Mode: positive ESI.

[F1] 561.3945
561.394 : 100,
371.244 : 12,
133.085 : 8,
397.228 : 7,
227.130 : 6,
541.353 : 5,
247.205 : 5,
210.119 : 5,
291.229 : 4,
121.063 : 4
Best ion formula, uncertain: C28H58NaO9+. Estimated probability 0.52. It comes off at 379 s.
Chance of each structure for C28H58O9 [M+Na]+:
- Octaethylene glycol monododecyl ether, CCCCCCCCCCCCOCCOCCOCCOCCOCCOCCOCCOCCO: 50%
- not listed: 50%
Peak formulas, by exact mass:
- 133.085 C6H13O3+
- 227.130 C12H19O4+
- 371.244 C18H36NaO6+
- 561.394 C28H58NaO9+ precursor

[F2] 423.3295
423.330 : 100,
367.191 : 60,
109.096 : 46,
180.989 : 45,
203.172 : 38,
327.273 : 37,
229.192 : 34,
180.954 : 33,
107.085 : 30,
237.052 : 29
Best ion formula, uncertain: C22H47O7+. The call may need more than this one scan. Much of the strong signal is not assigned to this ion. It comes off at 512 s.

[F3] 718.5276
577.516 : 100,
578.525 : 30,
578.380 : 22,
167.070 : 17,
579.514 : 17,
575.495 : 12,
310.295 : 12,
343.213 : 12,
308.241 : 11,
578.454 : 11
A weak lead: PE 34:1, C39H76NO8P, [M+H]+. A better scan would help confirm this. Estimated probability 0.53. It comes off at 538 s.
Peak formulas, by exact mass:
- 167.070 C9H11O3+
- 577.516 C37H69O4+
- 578.380 C29H57NO8P+
- 578.454 C31H65NO6P+
- 578.525 C33H73NO4P+
- 579.514 C33H72O5P+

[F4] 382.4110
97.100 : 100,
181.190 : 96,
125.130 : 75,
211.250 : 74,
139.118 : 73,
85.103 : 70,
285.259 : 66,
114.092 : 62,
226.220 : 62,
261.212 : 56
Small ions: 97.100 C7H13+, 85.103 C6H13+. It comes off at 591 s.

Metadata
Organism: Homo sapiens
MS platform: maXis
Preparation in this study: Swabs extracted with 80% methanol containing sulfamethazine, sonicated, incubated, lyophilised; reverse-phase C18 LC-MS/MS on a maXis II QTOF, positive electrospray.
This injection: method: reverse phase C18, positive ESI, maXis II; clinical group: deceased; treatment: decomposition of donor body outdoors; material: skin swab; extract: 80% methanol
Title: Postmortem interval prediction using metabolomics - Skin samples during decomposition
